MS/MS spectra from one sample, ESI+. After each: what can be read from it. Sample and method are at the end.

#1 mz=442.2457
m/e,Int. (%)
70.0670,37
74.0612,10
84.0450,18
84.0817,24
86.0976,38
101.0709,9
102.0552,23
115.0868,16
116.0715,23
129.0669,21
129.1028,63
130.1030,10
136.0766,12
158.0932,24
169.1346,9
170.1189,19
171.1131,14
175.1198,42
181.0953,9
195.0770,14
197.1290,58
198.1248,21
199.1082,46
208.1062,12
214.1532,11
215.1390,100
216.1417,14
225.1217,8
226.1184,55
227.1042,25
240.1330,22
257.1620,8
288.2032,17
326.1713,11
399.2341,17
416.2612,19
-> Low-mass fragments fit 171.1131 C8H15N2O2+, 169.1346 C9H17N2O+, 136.0766 C8H10NO+, 129.1028 C6H13N2O+, 116.0715 C5H10NO2+, 115.0868 C5H11N2O+, 102.0552 C4H8NO2+, 101.0709 C4H9N2O+, 84.0450 C4H6NO+. Possible markers: 84.0450 (glutamate or glutamine fragment). Ranked ion formulas (unconfirmed): C23H32N5O4+ (69% of fragment height). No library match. RT 3.2 min.

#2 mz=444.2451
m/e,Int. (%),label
70.0679,11,
72.0803,8,C4H10N+
84.0811,9,C5H10N+
86.0971,16,C5H12N+
101.0721,7,C4H9N2O+
102.0578,10,
114.0662,6,C4H8N3O+
116.0721,9,
120.0829,7,
129.1026,100,C6H13N2O+
130.1054,9,
132.0657,30,C5H10NO3+
136.0779,8,
147.1120,12,
155.0797,8,
157.0972,82,C7H13N2O2+
158.0961,8,C11H12N+
173.0918,11,C7H13N2O3+
173.1301,7,
175.1194,10,C6H15N4O2+
181.0966,8,
183.1493,9,C10H19N2O+
189.0893,9,
199.1115,7,C14H15O+
202.0881,7,
209.0936,7,
212.1095,7,
213.0946,6,
214.1181,72,C9H16N3O3+
215.1405,7,C10H19N2O3+
216.1391,7,C14H18NO+
224.1015,7,
227.1030,8,C10H15N2O4+
228.0984,7,C9H14N3O4+
228.1352,7,C10H18N3O3+
285.1945,17,
-> C19H34N5O7+; most likely C19H33N5O7 as [M+H]+. No structure assigned. RT 3.1 min.
Chance of each structure for C19H33N5O7 [M+H]+: CC(C)C(NC(=O)CN)C(=O)NCC(=O)NC(C(=O)N1CC(O)CC1C(=O)O)C(C)C (in silico) 15%; none of these 85%

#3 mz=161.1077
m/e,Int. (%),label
91.0550,7,C7H7+ loss of C3H6N2
103.0547,5,C8H7+ loss of C2H6N2
115.0546,20,C9H7+ loss of CH6N2
117.0688,22,
127.0545,5,
128.0517,4,
143.0732,44,C10H9N+•
144.0809,100,C10H10N+ loss of NH3
145.0843,12,
155.0607,6,
-> [M+H]+ of C10H12N2, probably Tryptamine, NCCc1c[nH]c2ccccc12. RT 3.0 min.
Chance of each structure for C10H12N2 [M+H]+: Tryptamine, NCCc1c[nH]c2ccccc12 83%; none of these 17%

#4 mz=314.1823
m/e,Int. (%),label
70.0659,35,C4H8N+
84.0455,10,C4H6NO+
84.0819,11,C5H10N+
86.0974,26,C5H12N+
87.0559,10,C3H7N2O+
110.0696,7,
112.0883,11,
115.0876,12,C5H11N2O+
116.0704,25,C5H10NO2+
120.0813,7,C8H10N+
125.0707,36,C6H9N2O+
129.0671,9,C5H9N2O2+
130.0950,10,
136.0762,7,C8H10NO+
152.1062,7,
156.1151,11,
158.0927,47,C6H12N3O2+
175.1190,100,C6H15N4O2+
176.1215,7,
177.0659,16,
184.1077,15,C8H14N3O2+
195.0787,20,C12H9N3+•
196.1455,11,C10H18N3O+
197.1295,42,C10H17N2O2+
200.1219,11,
205.1131,22,
214.1548,10,C10H20N3O2+
218.0948,8,
235.1076,9,C12H15N2O3+ loss of CH9N3O
236.1049,9,
262.1533,11,
271.1756,21,
288.2030,40,
289.2041,7,
298.1890,26,
306.1068,21,
-> Best ion formula, uncertain: C13H24N5O4+. The call may need more than this one scan. RT 2.9 min.

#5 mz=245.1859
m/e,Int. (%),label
69.0689,15,
70.0670,6,
84.0822,13,
86.0972,100,C5H12N+
91.0538,8,C7H7+
95.0546,8,
98.0602,11,C5H8NO+
103.0547,11,C8H7+
112.0865,9,
119.0509,21,
120.0814,25,C8H10N+
121.0834,7,
122.0981,6,
130.0870,7,C6H12NO2+
136.0752,20,
159.0509,6,
165.0555,7,
172.0733,7,
173.1148,5,
191.0374,5,
-> Tentatively H-Leu-Ile-OH, CCC(C)C(NC(=O)C(N)CC(C)C)C(=O)O or a related isomer (C12H24N2O3, [M+H]+). Class: Carboxylic acids and derivatives. A better scan would help confirm this. RT 3.2 min.

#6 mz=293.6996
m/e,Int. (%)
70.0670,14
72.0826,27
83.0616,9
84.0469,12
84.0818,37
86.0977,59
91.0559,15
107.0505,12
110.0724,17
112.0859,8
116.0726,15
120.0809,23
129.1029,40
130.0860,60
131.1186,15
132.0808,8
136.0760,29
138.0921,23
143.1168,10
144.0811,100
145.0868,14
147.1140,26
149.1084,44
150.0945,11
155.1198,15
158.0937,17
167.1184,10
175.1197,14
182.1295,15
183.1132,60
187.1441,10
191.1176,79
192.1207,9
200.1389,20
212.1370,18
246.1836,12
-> Formula: undetermined. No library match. RT 3.2 min.

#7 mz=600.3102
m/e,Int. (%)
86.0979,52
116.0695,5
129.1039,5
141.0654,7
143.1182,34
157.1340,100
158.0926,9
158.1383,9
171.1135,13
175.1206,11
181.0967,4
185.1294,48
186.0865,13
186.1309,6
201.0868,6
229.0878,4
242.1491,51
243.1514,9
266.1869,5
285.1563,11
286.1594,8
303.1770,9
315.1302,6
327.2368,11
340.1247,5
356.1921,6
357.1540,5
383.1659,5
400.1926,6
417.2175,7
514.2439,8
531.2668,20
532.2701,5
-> Low-mass fragments fit 171.1135 C8H15N2O2+, 158.0926 C6H12N3O2+, 157.1340 C8H17N2O+, 143.1182 C7H15N2O+. Formula: undetermined. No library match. RT 3.3 min.

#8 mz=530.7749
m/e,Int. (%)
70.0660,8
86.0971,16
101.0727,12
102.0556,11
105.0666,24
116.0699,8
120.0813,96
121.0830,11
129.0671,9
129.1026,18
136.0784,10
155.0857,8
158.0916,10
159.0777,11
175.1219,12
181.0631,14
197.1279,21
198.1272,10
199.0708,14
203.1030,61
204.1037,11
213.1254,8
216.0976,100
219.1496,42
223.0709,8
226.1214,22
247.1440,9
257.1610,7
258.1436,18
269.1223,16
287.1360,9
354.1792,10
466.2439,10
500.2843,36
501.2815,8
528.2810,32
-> Low-mass fragments fit 155.0857 C12H11+, 129.1026 C6H13N2O+, 120.0813 C8H10N+, 105.0666 C3H9N2O2+, 102.0556 C4H8NO2+, 86.0971 C5H12N+, 70.0660 C4H8N+. Possible markers: 120.0813 (phenylalanine immonium), 86.0971 (leucine or isoleucine immonium). Formula: undetermined. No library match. RT 3.1 min.

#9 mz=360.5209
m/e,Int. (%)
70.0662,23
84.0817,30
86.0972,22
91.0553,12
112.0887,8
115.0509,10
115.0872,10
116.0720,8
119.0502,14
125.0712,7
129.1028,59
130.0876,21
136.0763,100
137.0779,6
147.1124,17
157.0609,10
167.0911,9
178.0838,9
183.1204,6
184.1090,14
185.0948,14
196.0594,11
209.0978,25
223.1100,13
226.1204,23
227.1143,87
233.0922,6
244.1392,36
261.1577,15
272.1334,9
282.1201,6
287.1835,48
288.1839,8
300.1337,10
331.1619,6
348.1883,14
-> Low-mass fragments fit 157.0609 C6H9N2O3+, 136.0763 C8H10NO+, 129.1028 C6H13N2O+, 125.0712 C6H9N2O+, 115.0872 C5H11N2O+, 115.0509 C4H7N2O2+, 86.0972 C5H12N+, 84.0817 C5H10N+. Possible markers: 136.0763 (tyrosine immonium), 86.0972 (leucine or isoleucine immonium), 84.0817 (lysine or pipecolate immonium). Formula: undetermined. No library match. RT 3.0 min.

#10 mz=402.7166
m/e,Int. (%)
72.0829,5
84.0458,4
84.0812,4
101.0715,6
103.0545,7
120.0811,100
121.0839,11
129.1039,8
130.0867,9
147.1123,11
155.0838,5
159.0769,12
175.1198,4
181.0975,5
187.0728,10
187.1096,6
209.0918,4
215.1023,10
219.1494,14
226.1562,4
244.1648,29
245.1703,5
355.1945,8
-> Low-mass fragments fit 159.0769 C6H11N2O3+, 130.0867 C6H12NO2+, 120.0811 C8H10N+, 103.0545 C8H7+, 101.0715 C4H9N2O+. Possible markers: 120.0811 (phenylalanine immonium). Formula: undetermined. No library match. RT 3.1 min.

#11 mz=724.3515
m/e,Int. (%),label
129.1049,5,
157.0965,8,
169.1338,13,C9H17N2O+
170.1335,4,
173.0929,9,C7H13N2O3+
185.0918,16,C8H13N2O3+
197.1282,15,C10H17N2O2+
198.1350,5,C8H16N5O+
203.0998,9,
224.1021,6,C8H12N6O2+•
242.1138,19,C10H16N3O4+
283.1286,15,C13H19N2O5+
284.1613,7,
287.1304,4,
315.1664,8,
323.1720,5,
325.1486,13,
329.1438,5,
341.1871,11,C20H25N2O3+
343.1621,14,
414.2282,4,C24H32NO5+
424.2150,9,C14H30N7O8+
426.2022,9,C23H28N3O5+
427.2002,4,
442.2301,20,
444.2133,7,C23H30N3O6+
507.2591,4,
525.2655,6,
528.2463,4,
543.2856,8,
607.2831,7,C23H41N7O12+•
625.2830,43,C27H41N6O11+ loss of C5H9NO
626.2944,7,
688.3297,7,C32H46N7O10+ loss of 2 H2O
706.3446,10,C32H48N7O11+ loss of H2O
724.3530,100,precursor
-> C32H50N7O12+; most likely C32H49N7O12 as [M+H]+. No structure assigned. A better scan would help confirm this. RT 3.2 min.
Chance of each structure for C32H49N7O12 [M+H]+: CC(C)C(N)C(=O)N1CCCC1C(=O)NC(CO)C(=O)NCC(=O)NC(C(=O)NC(C(=O)NC(Cc1ccc(O)cc1)C(=O)O)C(C)O)C(C)O (in silico) 15%; none of these 85%

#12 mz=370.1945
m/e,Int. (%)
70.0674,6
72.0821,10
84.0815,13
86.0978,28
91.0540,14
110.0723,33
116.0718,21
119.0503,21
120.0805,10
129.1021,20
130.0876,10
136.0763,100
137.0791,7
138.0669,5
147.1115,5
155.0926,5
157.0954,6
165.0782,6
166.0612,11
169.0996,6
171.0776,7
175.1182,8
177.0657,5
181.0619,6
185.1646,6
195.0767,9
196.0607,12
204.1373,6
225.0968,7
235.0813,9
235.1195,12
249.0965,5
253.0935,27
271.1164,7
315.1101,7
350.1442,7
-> Low-mass fragments fit 155.0926 C6H11N4O+, 136.0763 C8H10NO+, 120.0805 C8H10N+, 91.0540 C7H7+, 84.0815 C5H10N+. Possible markers: 136.0763 (tyrosine immonium). Formula: undetermined. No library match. RT 3.3 min.

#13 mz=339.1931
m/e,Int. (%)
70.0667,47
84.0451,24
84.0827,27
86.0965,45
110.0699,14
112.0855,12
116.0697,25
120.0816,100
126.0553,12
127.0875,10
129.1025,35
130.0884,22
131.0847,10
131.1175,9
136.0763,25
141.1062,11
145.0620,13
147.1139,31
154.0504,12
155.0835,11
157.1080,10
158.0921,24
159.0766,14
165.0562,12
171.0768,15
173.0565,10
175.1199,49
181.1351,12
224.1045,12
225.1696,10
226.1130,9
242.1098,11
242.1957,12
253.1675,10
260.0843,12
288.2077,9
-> Low-mass fragments fit 171.0768 C7H11N2O3+, 159.0766 C6H11N2O3+, 154.0504 C7H8NO3+, 136.0763 C8H10NO+, 129.1025 C6H13N2O+, 127.0875 C6H11N2O+, 126.0553 C6H8NO2+, 120.0816 C8H10N+, 86.0965 C5H12N+, 84.0451 C4H6NO+. Possible markers: 136.0763 (tyrosine immonium), 120.0816 (phenylalanine immonium), 86.0965 (leucine or isoleucine immonium). Formula: undetermined. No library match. RT 3.1 min.

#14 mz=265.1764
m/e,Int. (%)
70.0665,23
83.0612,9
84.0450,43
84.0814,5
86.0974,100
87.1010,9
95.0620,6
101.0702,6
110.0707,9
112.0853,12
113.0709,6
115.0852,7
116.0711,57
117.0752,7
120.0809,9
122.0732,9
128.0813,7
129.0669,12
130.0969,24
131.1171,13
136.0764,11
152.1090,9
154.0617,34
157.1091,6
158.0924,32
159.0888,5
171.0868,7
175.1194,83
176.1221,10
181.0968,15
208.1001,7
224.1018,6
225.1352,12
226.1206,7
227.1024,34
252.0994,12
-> Low-mass fragments fit 116.0711 C5H10NO2+. Formula: undetermined. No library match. RT 3.0 min.

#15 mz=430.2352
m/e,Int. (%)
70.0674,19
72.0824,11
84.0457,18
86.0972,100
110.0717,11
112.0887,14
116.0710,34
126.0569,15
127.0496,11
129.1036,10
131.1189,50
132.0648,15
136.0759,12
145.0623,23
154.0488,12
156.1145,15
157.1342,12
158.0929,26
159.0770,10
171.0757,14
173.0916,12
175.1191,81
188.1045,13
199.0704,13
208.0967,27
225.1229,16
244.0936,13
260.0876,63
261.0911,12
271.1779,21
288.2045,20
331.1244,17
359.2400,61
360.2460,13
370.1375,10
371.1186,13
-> Low-mass fragments fit 159.0770 C6H11N2O3+, 158.0929 C6H12N3O2+, 157.1342 C8H17N2O+, 136.0759 C8H10NO+, 131.1189 C6H15N2O+, 116.0710 C5H10NO2+, 86.0972 C5H12N+. Possible markers: 86.0972 (leucine or isoleucine immonium). Formula: undetermined. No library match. RT 3.1 min.

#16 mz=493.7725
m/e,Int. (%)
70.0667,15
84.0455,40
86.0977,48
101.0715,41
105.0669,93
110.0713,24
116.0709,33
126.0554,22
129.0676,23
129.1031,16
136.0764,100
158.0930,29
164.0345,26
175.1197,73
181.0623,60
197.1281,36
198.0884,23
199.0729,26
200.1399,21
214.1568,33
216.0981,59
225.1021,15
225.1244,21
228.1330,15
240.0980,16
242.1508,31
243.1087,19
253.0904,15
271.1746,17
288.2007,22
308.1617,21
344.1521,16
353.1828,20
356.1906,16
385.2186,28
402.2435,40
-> Low-mass fragments fit 136.0764 C8H10NO+, 129.1031 C6H13N2O+, 126.0554 C6H8NO2+, 116.0709 C5H10NO2+, 110.0713 C5H8N3+, 101.0715 C4H9N2O+. Possible markers: 136.0764 (tyrosine immonium), 110.0713 (histidine immonium). Formula: undetermined. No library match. RT 3.2 min.

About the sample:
Organism: Acinonyx jubatus
MS platform: maXis
Study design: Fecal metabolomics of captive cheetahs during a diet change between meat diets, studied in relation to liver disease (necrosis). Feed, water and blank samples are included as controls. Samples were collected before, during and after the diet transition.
Run details: treatment: original diet (Special Beef); material: feces; method: C18 positive ESI maXis; health: healthy
Data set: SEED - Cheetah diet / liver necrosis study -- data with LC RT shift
